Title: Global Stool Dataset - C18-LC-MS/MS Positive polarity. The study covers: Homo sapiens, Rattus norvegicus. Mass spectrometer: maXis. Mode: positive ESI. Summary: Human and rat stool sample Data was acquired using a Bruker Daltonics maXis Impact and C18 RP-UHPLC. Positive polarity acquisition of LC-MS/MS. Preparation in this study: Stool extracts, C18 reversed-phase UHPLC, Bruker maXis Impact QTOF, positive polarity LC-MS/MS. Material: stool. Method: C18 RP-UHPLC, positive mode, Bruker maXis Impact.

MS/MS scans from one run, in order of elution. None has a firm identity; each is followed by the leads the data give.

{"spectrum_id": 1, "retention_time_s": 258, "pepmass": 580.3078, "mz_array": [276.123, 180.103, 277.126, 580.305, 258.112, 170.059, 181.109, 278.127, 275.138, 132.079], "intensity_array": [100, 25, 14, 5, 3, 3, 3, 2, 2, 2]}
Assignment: Ion formula probably C29H43N5NaO6+. This ion alone may not settle the call.

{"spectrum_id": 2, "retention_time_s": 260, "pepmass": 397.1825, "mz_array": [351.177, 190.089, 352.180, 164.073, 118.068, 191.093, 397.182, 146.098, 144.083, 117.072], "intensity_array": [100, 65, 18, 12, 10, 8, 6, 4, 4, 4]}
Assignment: Neutral losses: CH2O2 to 351.177. Formula candidates: C16H33N2O5S2+, score 0.34. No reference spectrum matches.

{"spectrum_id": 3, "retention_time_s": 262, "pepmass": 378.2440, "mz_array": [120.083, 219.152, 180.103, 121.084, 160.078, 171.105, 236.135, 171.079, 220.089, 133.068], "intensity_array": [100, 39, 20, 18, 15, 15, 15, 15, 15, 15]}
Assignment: No confident formula. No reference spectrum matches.

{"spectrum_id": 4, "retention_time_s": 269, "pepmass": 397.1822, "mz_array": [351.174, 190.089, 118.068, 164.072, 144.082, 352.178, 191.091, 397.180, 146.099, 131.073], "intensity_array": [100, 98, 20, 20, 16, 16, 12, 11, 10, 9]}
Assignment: Neutral losses: CH2O2 to 351.174. Fragments with one fitting formula: 144.082 C10H10N+. No confident formula. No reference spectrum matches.

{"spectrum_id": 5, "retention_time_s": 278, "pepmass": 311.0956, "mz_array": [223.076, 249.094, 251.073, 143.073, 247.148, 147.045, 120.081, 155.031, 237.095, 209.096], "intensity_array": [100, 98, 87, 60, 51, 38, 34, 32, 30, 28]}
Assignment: Neutral losses: C2H4O2 to 251.073, C2H2O3 to 237.095. Fragments with one fitting formula: 120.081 C8H10N+. Often a marker: 120.081 (phenylalanine immonium); isomers are possible. No confident formula. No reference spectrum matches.

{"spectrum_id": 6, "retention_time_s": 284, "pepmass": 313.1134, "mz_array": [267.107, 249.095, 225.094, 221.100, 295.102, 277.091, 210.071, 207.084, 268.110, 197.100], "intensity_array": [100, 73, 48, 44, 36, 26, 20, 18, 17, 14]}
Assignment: Neutral losses: H2O to 295.102, 2 H2O to 277.091, CH2O2 to 267.107. No confident formula. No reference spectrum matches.

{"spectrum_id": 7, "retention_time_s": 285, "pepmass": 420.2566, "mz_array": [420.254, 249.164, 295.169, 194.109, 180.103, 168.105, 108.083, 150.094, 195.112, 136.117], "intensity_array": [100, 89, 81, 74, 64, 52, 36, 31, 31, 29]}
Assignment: No confident formula. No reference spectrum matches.

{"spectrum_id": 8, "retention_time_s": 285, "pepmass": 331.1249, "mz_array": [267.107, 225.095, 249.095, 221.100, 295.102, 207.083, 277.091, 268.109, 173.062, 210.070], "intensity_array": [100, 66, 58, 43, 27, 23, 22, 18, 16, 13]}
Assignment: Neutral losses: 2 H2O to 295.102, 3 H2O to 277.091, CH2O2 + H2O to 267.107. No confident formula. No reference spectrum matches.

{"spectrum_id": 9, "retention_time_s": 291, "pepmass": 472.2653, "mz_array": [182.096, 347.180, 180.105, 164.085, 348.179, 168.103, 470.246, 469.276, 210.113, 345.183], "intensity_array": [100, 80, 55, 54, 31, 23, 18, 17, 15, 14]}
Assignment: No confident formula. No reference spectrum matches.

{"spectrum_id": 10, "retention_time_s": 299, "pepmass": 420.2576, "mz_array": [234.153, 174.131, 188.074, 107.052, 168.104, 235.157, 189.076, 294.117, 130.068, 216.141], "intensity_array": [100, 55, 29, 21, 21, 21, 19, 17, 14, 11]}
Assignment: Formula candidates: C24H38NO3S+, score 0.12. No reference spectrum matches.

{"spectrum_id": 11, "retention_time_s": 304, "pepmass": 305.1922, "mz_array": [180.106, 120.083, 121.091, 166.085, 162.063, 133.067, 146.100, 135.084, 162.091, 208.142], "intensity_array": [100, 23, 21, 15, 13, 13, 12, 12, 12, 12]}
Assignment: No confident formula. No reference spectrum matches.

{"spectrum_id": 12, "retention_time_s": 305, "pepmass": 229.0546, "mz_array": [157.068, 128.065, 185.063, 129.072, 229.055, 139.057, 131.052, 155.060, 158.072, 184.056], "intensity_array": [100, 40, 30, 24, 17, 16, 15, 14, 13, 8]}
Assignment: Formula candidates: C10H13O4S+, score 0.44. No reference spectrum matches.

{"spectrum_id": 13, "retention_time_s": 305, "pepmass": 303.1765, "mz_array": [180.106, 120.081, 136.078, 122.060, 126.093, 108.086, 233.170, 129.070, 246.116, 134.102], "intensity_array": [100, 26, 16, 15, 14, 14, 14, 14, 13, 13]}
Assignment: Fragments with one fitting formula: 129.070 C10H9+. No confident formula. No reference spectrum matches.

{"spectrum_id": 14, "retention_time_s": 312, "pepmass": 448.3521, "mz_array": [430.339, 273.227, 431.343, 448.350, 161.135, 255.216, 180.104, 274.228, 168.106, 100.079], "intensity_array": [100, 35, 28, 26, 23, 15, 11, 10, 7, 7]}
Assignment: Neutral losses: H2O to 430.339. No confident formula. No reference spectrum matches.

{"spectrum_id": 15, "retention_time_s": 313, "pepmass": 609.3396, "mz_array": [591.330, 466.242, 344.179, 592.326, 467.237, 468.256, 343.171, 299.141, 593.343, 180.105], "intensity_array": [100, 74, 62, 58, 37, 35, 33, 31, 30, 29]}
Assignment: Neutral losses: H2O to 591.330. Formula candidates: C31H49N2O10+, score 0.13. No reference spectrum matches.

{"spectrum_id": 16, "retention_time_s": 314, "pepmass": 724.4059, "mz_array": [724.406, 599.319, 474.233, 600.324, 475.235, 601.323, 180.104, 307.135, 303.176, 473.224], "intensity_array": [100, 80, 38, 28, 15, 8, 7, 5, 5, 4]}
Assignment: Formula candidates: C34H63NO13P+, score 0.11. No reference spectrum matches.

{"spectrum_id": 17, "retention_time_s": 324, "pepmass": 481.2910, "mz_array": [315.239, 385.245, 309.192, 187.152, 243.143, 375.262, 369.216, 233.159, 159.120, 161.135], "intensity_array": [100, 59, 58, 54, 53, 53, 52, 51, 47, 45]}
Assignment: Ion formula probably C28H42NaO5+. This ion alone may not settle the call. Some main peaks are unassigned, so the spectrum may be mixed.

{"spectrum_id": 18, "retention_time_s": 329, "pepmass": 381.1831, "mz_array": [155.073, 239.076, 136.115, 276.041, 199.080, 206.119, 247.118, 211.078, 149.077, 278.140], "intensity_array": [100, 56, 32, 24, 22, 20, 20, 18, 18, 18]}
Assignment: No confident formula. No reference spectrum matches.

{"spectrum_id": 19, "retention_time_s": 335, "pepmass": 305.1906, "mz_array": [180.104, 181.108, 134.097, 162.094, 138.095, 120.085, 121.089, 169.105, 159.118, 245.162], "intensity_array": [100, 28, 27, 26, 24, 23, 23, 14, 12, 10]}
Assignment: No confident formula. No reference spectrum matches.

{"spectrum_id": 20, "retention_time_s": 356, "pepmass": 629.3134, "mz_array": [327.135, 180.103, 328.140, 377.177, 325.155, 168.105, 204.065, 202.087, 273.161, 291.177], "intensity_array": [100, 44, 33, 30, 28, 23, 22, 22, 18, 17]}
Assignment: No confident formula. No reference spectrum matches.

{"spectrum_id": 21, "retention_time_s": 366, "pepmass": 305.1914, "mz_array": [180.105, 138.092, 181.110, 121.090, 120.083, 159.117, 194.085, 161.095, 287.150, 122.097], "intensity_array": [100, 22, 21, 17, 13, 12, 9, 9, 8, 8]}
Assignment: Fragments with one fitting formula: 159.117 C12H15+. No confident formula. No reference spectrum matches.

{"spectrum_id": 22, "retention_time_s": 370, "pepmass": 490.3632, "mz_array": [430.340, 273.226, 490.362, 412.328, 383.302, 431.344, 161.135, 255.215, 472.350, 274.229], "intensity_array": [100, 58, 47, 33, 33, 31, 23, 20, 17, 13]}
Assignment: Neutral losses: H2O to 472.350, C2H4O2 to 430.340. No confident formula. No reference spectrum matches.

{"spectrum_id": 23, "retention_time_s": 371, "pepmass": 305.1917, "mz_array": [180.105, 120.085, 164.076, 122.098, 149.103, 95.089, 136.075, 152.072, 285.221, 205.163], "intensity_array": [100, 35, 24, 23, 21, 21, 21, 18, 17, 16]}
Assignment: No confident formula. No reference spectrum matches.

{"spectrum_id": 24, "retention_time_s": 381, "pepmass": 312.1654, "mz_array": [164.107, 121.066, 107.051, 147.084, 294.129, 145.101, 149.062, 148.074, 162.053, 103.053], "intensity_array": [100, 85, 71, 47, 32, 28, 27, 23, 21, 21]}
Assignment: Fragments with one fitting formula: 164.107 C10H14NO+, 145.101 C11H13+. No confident formula. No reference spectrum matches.

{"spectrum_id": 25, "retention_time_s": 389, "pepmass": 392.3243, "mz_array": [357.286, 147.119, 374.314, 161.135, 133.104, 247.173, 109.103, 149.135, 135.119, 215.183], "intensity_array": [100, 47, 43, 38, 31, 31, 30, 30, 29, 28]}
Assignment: Neutral losses: H2O to 374.314, H2O + NH3 to 357.286. No confident formula. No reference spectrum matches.

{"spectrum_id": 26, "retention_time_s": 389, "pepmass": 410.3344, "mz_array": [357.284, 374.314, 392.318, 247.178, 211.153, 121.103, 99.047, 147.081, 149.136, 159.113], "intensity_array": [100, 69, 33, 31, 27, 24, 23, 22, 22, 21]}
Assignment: Neutral losses: 2 H2O to 374.314. No confident formula. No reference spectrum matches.

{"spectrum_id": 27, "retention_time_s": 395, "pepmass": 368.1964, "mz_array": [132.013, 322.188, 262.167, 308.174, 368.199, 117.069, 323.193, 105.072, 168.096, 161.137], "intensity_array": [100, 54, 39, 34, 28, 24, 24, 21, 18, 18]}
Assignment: Neutral losses: CH2O2 to 322.188, C2H4O2 to 308.174. No confident formula. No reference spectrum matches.

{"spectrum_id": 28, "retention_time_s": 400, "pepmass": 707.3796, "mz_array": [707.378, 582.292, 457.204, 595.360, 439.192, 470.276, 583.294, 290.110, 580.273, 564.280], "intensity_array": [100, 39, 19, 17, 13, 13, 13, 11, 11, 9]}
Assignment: Formula candidates: C42H51N4O6+, score 0.11; C33H59N2O12S+, score 0.09. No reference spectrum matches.

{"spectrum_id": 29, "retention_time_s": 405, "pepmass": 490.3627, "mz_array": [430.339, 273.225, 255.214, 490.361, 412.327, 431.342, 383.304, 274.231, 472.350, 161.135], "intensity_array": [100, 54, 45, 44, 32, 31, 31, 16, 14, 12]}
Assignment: Neutral losses: H2O to 472.350, C2H4O2 to 430.339. No confident formula. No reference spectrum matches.

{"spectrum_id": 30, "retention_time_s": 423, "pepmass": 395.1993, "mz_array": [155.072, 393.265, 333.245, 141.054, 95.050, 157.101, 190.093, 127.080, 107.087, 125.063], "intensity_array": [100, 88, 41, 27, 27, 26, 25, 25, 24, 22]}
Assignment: Fragments with one fitting formula: 157.101 C12H13+. No confident formula. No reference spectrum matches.

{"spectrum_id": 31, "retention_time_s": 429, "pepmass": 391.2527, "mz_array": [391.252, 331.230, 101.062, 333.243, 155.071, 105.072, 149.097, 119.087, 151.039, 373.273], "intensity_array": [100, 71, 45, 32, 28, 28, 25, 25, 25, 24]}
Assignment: Neutral losses: C2H4O2 to 331.230. No confident formula. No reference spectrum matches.

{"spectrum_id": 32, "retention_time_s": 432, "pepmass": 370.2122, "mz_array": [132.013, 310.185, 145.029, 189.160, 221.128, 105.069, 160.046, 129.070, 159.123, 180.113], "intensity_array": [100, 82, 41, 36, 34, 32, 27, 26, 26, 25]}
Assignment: Fragments with one fitting formula: 159.123 C6H15N4O+, 129.070 C10H9+. No confident formula. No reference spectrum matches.

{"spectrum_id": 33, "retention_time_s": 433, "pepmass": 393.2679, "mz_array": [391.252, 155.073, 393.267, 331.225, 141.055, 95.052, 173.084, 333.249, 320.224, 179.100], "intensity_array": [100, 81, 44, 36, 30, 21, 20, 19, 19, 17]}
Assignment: No confident formula. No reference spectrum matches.

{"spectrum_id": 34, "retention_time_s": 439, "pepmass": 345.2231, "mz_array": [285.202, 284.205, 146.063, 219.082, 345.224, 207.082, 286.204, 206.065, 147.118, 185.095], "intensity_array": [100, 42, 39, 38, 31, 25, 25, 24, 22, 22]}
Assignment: Neutral losses: C2H4O2 to 285.202. No confident formula. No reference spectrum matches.
